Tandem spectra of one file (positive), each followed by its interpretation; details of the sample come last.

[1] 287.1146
70.0661 15 C4H8N+
84.0816 5 C5H10N+
95.0863 4 C7H11+
116.0713 6 C5H10NO2+
154.1231 8
190.0508 4 C10H8NO3+
241.0982 6
243.0887 16 C12H11N4O2+
244.1091 6 C13H14N3O2+
287.1149 100 precursor
Tentatively 10-(2-hydroxyethyl)-7,8-dimethylbenzo[g]pteridine-2,4-dione, Cc1cc2nc3c(=O)[nH]c(=O)nc-3n(CCO)c2cc1C or a related isomer (C14H14N4O3, [M+H]+). It comes off at 11.5 min.
Candidates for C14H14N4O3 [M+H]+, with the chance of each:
  10-(2-hydroxyethyl)-7,8-dimethylbenzo[g]pteridine-2,4-dione, Cc1cc2nc3c(=O)[nH]c(=O)nc-3n(CCO)c2cc1C (37%)
  something else (63%)

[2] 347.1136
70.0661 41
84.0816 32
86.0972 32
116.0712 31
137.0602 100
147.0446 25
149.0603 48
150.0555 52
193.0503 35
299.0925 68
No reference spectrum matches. No formula scored well. By mass alone: 116.0712 C5H10NO2+, 86.0972 C5H12N+, 84.0816 C5H10N+, 70.0661 C4H8N+. Possible markers: 86.0972 (leucine or isoleucine immonium), 84.0816 (lysine or pipecolate immonium), 70.0661 (proline immonium). It comes off at 11.4 min.

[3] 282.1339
84.0816 5 C5H10N+
86.0609 85 C4H8NO+
86.0973 14 C5H12N+
87.0449 14 C4H7O2+
87.1005 7
104.0713 39 C4H10NO2+
137.0602 100 C8H9O2+
179.0709 87 C10H11O3+
247.1337 8
265.1446 11
Tentatively COc1cc(CCC(=O)NCCCC(=O)O)ccc1O or a related isomer (C14H19NO5, [M+H]+). It comes off at 11.3 min.
Candidates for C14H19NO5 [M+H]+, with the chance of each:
  COc1cc(CCC(=O)NCCCC(=O)O)ccc1O (29%)
  something else (71%)

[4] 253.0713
84.0816 7
134.0969 7
161.0239 22 C9H5O3+
187.0397 100 C11H7O3+
189.1400 13
205.0503 25 C11H9O4+
217.0503 44 C12H9O4+
225.1606 13
235.0607 16 C12H11O5+
235.1092 6
C12H13O6+; most likely C12H12O6 as [M+H]+. No structure assigned. It comes off at 11.3 min.

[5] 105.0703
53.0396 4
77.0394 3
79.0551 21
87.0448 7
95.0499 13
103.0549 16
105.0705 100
The ion is C8H9+. It comes off at 11.2 min.

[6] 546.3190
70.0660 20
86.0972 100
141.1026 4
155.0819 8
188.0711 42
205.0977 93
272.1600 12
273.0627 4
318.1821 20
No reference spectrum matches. No formula scored well. By mass alone: 86.0972 C5H12N+, 70.0660 C4H8N+. Possible markers: 86.0972 (leucine or isoleucine immonium), 70.0660 (proline immonium). It comes off at 11.1 min.

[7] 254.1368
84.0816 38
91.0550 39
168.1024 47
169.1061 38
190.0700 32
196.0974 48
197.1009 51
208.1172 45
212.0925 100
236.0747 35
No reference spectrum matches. No formula scored well. By mass alone: 84.0816 C5H10N+. Possible markers: 84.0816 (lysine or pipecolate immonium). It comes off at 11.4 min.

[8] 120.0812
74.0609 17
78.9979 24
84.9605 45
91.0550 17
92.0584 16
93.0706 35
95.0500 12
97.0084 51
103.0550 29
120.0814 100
The ion is C8H10N+. Possibly formed in the source. It comes off at 11.4 min.

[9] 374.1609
70.0661 6 C4H8N+
84.0816 7 C5H10N+
86.0972 9 C5H12N+
120.0814 5 C8H10N+
149.0602 4 C9H9O2+
163.0759 21 C10H11O2+
165.0552 28 C9H9O3+
167.0708 8 C9H11O3+
191.0709 73 C11H11O3+
209.0815 100 C11H13O4+
Best ion formula, uncertain: C20H24NO6+. It comes off at 11.4 min.

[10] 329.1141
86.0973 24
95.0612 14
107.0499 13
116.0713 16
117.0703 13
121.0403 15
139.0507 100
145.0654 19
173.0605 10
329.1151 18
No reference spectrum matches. Candidate ion formulas, none certain: C17H17N2O5+ 0.80. The first would be C17H16N2O5 as [M+H]+. Assuming C17H17N2O5+: peaks explained: 173.0605 C11H9O2+, 145.0654 C10H9O+, 139.0507 C6H7N2O2+, 121.0403 C6H5N2O+, 117.0703 C9H9+, 116.0713 C5H10NO2+, 107.0499 C7H7O+, 95.0612 C5H7N2+. It comes off at 11.5 min.

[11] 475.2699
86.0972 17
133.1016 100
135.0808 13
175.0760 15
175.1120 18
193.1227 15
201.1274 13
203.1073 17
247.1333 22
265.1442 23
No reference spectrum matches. No formula scored well. By mass alone: 133.1016 C10H13+, 86.0972 C5H12N+. Possible markers: 86.0972 (leucine or isoleucine immonium). It comes off at 11.2 min.

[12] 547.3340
87.0449 11 C4H7O2+
89.0605 100 C4H9O2+ (*CCOCCO)
133.0864 38 C6H13O3+ (*CCOCCOCCO)
[M+H]+ of C24H50O13, probably dodecaethylene glycol, OCCOCCOCCOCCOCCOCCOCCOCCOCCOCCOCCOCCO. It comes off at 11.4 min.
Candidates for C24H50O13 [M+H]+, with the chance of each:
  dodecaethylene glycol, OCCOCCOCCOCCOCCOCCOCCOCCOCCOCCOCCOCCO (84%)
  something else (16%)

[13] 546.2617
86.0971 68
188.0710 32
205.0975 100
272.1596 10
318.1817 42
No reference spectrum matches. Candidate ion formulas, none certain: C26H41N3NaO6S+ 0.09. By mass alone: 86.0971 C5H12N+. Possible markers: 86.0971 (leucine or isoleucine immonium). It comes off at 11.2 min.

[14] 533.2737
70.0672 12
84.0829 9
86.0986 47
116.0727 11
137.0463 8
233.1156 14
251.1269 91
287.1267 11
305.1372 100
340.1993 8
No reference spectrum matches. No formula scored well. It comes off at 11.2 min.

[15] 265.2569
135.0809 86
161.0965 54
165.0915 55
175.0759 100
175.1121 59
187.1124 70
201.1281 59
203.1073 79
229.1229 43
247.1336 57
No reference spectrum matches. No formula scored well. It comes off at 11.3 min.

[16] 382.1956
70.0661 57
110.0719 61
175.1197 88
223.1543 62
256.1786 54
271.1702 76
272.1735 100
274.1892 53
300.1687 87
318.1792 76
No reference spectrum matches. No formula scored well. Mass differences fit CH2O2 + H2O to 318.1792. By mass alone: 110.0719 C5H8N3+, 70.0661 C4H8N+. Possible markers: 110.0719 (histidine immonium), 70.0661 (proline immonium). It comes off at 11.3 min.

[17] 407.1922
107.0498 13 C7H7O+
122.0607 74
137.0967 41 C9H13O+
147.0810 17 C10H11O+
161.0967 96 C11H13O+
162.0555 30
165.0916 100 C10H13O2+
189.0918 17 C12H13O2+
202.0542 17
207.1025 24 C12H15O3+
Tentatively CC(=CC=CCC(C)C(O)CC(=O)O)C(=O)OCC(O)C(O)C(O)C(O)CO or a related isomer (C18H30O10, [M+H]+). It comes off at 11.3 min.
Candidates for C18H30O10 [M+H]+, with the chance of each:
  CC(=CC=CCC(C)C(O)CC(=O)O)C(=O)OCC(O)C(O)C(O)C(O)CO (28%)
  something else (72%)

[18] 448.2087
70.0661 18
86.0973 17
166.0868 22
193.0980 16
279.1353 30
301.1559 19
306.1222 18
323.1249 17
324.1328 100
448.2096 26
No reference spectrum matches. Candidate ion formulas, none certain: C22H30N3O7+ 0.84. The first would be C22H29N3O7 as [M+H]+. Assuming C22H30N3O7+: assigned ions: 323.1249 C15H19N2O6+, 301.1559 C17H21N2O3+, 279.1353 C14H19N2O4+, 193.0980 C10H13N2O2+, 166.0868 C9H12NO2+, 86.0973 C5H12N+, 70.0661 C4H8N+. It comes off at 11.4 min.

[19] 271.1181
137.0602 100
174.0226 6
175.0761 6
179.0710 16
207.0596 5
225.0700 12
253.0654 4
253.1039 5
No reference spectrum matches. Candidate ion formulas, none certain: C13H19O6+ 0.90. The first would be C13H18O6 as [M+H]+. Assuming C13H19O6+: peaks explained: 179.0710 C10H11O3+, 175.0761 C11H11O2+, 137.0602 C8H9O2+. It comes off at 11.2 min.

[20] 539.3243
86.0973 32 C5H12N+
112.1128 40 C7H14N+
120.0814 36 C8H10N+
129.1392 100 C7H17N2+
147.0446 34 C9H7O2+
191.0711 50 C11H11O3+
248.1290 40 C14H18NO3+
319.2031 55 C18H27N2O3+
393.2875 31 C21H37N4O3+
539.3275 74 precursor
C30H43N4O5+; most likely C30H42N4O5 as [M+H]+. No structure assigned. It comes off at 11.5 min.
Candidates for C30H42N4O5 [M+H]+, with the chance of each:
  COc1ccc(C=CC(=O)N2CCCCNCCCNC(c3ccc(O)cc3)CC(=O)NCCC2)cc1OC (in silico) (11%)
  something else (89%)

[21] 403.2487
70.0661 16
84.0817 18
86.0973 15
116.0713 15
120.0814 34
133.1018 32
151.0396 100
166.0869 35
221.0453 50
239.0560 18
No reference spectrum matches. No formula scored well. By mass alone: 133.1018 C10H13+, 120.0814 C8H10N+, 116.0713 C5H10NO2+, 86.0973 C5H12N+, 84.0817 C5H10N+, 70.0661 C4H8N+. Possible markers: 120.0814 (phenylalanine immonium), 84.0817 (lysine or pipecolate immonium), 70.0661 (proline immonium). It comes off at 11.2 min.

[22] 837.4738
70.0660 14 C4H8N+
72.0817 13 C4H10N+
169.1342 9 C9H17N2O+
197.1293 22 C10H17N2O2+
294.1824 12 C15H24N3O3+
296.1253 31 C13H18N3O5+
312.1929 9 C15H26N3O4+
314.1358 11 C13H20N3O6+
314.2086 28 C15H28N3O4+
411.2617 100
Best ion formula, uncertain: C39H65N8O12+. It comes off at 11.3 min.

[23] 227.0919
73.0293 43 C3H5O2+
123.0447 12 C7H7O2+
140.0473 42 C7H8O3+•
149.0967 12 C10H13O+
155.0708 80 C8H11O3+
163.1123 10
181.0502 100 C9H9O4+
191.1074 13
209.0817 30 C11H13O4+
227.0920 13 precursor
Tentatively COc1cc(C(=O)CCO)cc(OC)c1O or a related isomer (C11H14O5, [M+H]+). Likely class: Organooxygen compounds. It comes off at 11.3 min.
Candidates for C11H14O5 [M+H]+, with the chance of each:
  COc1cc(C(=O)CCO)cc(OC)c1O (37%)
  something else (63%)

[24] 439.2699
71.0501 12 C4H7O+
91.0550 10 C7H7+
105.0706 6 C8H9+
131.0861 11 C10H11+
133.1017 100 C10H13+
147.1174 16 C11H15+
151.1123 16 C10H15O+
175.1123 21 C12H15O+
193.1231 41 C12H17O2+
211.1336 7 C12H19O3+
Best ion formula, uncertain: C24H39O7+. This ion alone may not settle the call. It comes off at 11.2 min.

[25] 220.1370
61.0117 19 C2H5S+
83.0864 19 C6H11+
97.1019 66 C7H13+
107.0863 17 C8H11+
125.0967 100 C8H13O+
143.1073 27 C8H15O2+
161.0602 31
192.0777 46
203.0711 97
203.1107 64 C10H19O2S+
Best ion formula, uncertain: C10H22NO2S+. It comes off at 11.3 min.

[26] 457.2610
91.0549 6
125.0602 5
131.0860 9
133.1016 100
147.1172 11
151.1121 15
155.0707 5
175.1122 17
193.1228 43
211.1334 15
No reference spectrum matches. Candidate ion formulas, none certain: C27H37O6+ 0.40. By mass alone: 147.1172 C11H15+, 133.1016 C10H13+, 131.0860 C10H11+, 91.0549 C7H7+. It comes off at 11.2 min.

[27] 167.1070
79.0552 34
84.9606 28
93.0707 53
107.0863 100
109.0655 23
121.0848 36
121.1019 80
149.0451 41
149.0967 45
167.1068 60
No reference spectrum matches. No formula scored well. Mass differences fit H2O to 149.0967, CH2O2 to 121.1019, C2H4O2 to 107.0863. By mass alone: 121.1019 C9H13+, 109.0655 C7H9O+, 107.0863 C8H11+, 93.0707 C7H9+, 79.0552 C6H7+. It comes off at 11.4 min.

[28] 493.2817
84.0816 14 C5H10N+
86.0972 25 C5H12N+
98.0971 24 C6H12N+
100.0764 15 C5H10NO+
155.1183 23 C8H15N2O+
214.1921 22 C11H24N3O+
229.2029 20 C11H25N4O+
251.0710 23 C16H11O3+
265.0867 34 C17H13O3+
493.2829 100 precursor
Best ion formula, uncertain: C28H37N4O4+. It comes off at 11.3 min.
Candidates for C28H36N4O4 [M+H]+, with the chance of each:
  O=C1C2c3cc(ccc3OC2c2ccc(O)cc2)C2CC(O)=NCCCN1CCCCNCCCN2 (21%)
  something else (79%)

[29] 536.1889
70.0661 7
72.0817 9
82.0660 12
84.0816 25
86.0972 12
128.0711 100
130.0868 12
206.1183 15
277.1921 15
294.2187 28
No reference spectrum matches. No formula scored well. By mass alone: 86.0972 C5H12N+, 84.0816 C5H10N+, 82.0660 C5H8N+, 72.0817 C4H10N+, 70.0661 C4H8N+. Possible markers: 84.0816 (lysine or pipecolate immonium). It comes off at 11.1 min.

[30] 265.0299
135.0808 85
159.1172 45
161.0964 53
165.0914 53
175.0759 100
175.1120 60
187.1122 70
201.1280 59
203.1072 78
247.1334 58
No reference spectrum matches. No formula scored well. It comes off at 11.3 min.

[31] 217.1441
55.0553 22 C4H7+
67.0552 17 C5H7+
83.0864 18 C6H11+
97.1019 74 C7H13+
107.0863 26 C8H11+
111.0447 51 C6H7O2+
125.0967 100 C8H13O+
155.0708 65 C8H11O3+
173.0816 78 C8H13O4+
217.1432 42 precursor
Tentatively 10-Methoxy-10-oxodecanoic acid, COC(=O)CCCCCCCCC(=O)O or a related isomer (C11H20O4, [M+H]+). It comes off at 11.5 min.

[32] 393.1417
70.0661 43 C4H8N+
72.0817 17 C4H10N+
85.0656 15 C5H9O+
86.0973 33 C5H12N+
95.0500 17 C6H7O+
116.0713 17 C5H10NO2+
129.1392 18
218.1185 15 C13H16NO2+
259.0836 89
393.1415 100 precursor
Tentatively COc1cc2c(cc1C)nc1c(=O)[nH]c(=O)nc-1n2CC(O)C(O)C(O)CO or a related isomer (C17H20N4O7, [M+H]+). It comes off at 11.5 min.

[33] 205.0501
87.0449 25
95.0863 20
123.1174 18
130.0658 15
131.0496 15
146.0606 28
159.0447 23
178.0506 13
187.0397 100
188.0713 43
C11H9O4+; most likely C11H8O4 as [M+H]+. No structure assigned. It comes off at 11.4 min.

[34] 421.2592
91.0550 10 C7H7+
105.0706 8 C8H9+
125.0603 4 C7H9O2+
131.0861 10 C10H11+
133.1016 100 C10H13+
147.1173 10 C11H15+
151.1123 9 C10H15O+
175.1123 8 C12H15O+
193.1231 10 C12H17O2+
Best ion formula, uncertain: C24H37O6+. It comes off at 11.2 min.
Candidates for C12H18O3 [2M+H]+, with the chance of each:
  Jasmonic acid, CCC=CCC1C(=O)CCC1CC(=O)O (30%)
  something else (70%)

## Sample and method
Species: Mus musculus
MS platform: Q-Exactive
Study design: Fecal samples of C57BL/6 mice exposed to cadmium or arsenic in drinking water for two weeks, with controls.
This injection: material: feces; time: 2 weeks exposure; medium: drinking water; strain: C57BL/6; method: nanoLC Q-Exactive positive DDA
Title: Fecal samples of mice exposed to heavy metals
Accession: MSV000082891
